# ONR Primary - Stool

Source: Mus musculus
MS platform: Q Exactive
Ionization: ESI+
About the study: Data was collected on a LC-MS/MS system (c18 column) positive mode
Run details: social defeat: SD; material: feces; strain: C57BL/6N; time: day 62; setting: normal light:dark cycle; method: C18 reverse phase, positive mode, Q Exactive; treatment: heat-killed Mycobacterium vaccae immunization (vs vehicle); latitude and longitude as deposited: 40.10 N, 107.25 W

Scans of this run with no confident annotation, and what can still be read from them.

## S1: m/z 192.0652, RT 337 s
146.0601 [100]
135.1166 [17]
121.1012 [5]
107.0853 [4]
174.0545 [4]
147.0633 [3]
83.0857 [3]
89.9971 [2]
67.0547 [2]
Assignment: [M+H]+ of C10H9NO3, probably (2-oxo-2,3-dihydro-1H-indol-3-yl)acetic acid, O=C(O)CC1C(O)=Nc2ccccc21. Likely class: Indoles and derivatives.
Peak assignments: 174.0545 C10H8NO2+ (loss of H2O) | 146.0601 C9H8NO+ (loss of CH2O2)
Ranked candidates for C10H9NO3 [M+H]+: (2-oxo-2,3-dihydro-1H-indol-3-yl)acetic acid, O=C(O)CC1C(O)=Nc2ccccc21, p=0.74 | 4-hydroxy-1,2-dihydroquinoline-2-carboxylic acid, O=C(O)C1C=C(O)c2ccccc2N1, p=0.03 | other, p=0.23

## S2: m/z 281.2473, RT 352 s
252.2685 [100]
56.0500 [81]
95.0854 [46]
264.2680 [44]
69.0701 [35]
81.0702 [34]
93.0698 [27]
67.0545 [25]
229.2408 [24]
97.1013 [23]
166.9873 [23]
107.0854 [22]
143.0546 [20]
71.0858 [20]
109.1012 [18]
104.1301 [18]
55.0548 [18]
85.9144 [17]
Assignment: The ion is C18H33O2+. Much of the strong signal is not assigned to this ion.

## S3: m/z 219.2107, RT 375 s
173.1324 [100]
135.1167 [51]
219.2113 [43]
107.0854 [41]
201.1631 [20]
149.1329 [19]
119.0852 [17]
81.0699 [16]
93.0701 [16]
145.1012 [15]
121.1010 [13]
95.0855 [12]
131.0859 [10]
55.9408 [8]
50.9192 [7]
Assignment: The ion is C16H27+.
Peak assignments: 219.2113 C16H27+ precursor | 149.1329 C11H17+ (loss of C5H10) | 135.1167 C10H15+ (loss of C6H12) | 121.1010 C9H13+ (loss of C7H14) | 119.0852 C9H11+ | 107.0854 C8H11+ | 95.0855 C7H11+ | 93.0701 C7H9+ | 81.0699 C6H9+

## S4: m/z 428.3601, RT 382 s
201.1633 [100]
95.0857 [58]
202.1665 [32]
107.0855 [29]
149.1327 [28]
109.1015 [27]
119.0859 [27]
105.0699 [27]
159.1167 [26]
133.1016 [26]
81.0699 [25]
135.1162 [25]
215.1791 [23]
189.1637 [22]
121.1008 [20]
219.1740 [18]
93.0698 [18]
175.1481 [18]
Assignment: The ion is C29H47O2+. The selected precursor is its M+1 isotope peak.

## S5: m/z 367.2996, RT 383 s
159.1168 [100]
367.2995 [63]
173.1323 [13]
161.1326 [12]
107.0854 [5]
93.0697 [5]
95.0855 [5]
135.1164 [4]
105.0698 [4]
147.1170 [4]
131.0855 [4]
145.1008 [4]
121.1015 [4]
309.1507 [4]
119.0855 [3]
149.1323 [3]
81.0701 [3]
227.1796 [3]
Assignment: Best ion formula, uncertain: C26H39O+.
Peak assignments: 367.2995 C26H39O+ precursor | 173.1323 C13H17+ | 161.1326 C12H17+ | 159.1168 C12H15+ | 147.1170 C11H15+ | 145.1008 C11H13+ | 135.1164 C10H15+ | 131.0855 C10H11+ | 107.0854 C8H11+ | 105.0698 C8H9+ | 95.0855 C7H11+ | 93.0697 C7H9+
Ranked candidates for C26H38O [M+H]+: Cc1ccc(C2CCC3C4CCC5CC(O)CCC5(C)C4CCC23C)cc1, p=0.19 | Cc1cccc(C2CCC3C4CCC5CC(O)CCC5(C)C4CCC23C)c1, p=0.07 | other, p=0.74

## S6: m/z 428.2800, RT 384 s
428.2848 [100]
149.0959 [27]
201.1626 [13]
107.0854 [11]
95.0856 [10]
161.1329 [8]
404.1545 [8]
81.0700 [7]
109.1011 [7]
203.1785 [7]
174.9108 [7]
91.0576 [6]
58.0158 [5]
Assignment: By mass alone: 161.1329 C12H17+, 149.0959 C10H13O+, 109.1011 C8H13+, 107.0854 C8H11+, 95.0856 C7H11+, 81.0700 C6H9+. No formula scored well. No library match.

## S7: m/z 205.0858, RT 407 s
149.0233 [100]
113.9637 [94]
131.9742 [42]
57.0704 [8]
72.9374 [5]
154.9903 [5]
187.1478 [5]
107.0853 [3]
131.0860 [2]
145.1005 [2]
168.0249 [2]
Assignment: [M+H-H2O]+ of C12H14O4, probably Monobutyl phthalate, CCCCOC(=O)c1ccccc1C(=O)O. Much of the strong signal is not assigned to this ion.

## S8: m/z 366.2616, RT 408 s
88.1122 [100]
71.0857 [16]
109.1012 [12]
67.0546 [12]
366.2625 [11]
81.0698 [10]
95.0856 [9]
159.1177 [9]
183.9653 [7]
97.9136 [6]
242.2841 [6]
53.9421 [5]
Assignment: Best ion formula, uncertain: C21H36NO4+. This scan alone may not settle the call.
Peak assignments: 366.2625 C21H36NO4+ precursor | 159.1177 C12H15+ | 109.1012 C8H13+ | 95.0856 C7H11+ | 88.1122 C5H14N+ | 81.0698 C6H9+ | 71.0857 C5H11+ | 67.0546 C5H7+

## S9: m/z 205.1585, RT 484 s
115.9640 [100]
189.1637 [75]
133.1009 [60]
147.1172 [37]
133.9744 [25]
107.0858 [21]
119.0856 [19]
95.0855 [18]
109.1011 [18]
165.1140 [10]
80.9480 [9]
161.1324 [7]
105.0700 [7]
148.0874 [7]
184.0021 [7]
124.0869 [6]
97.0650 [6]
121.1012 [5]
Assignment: The ion is C14H21O+.

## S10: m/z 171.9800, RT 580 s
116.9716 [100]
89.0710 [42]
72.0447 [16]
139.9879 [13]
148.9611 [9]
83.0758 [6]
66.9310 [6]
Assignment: No formula scored well. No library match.
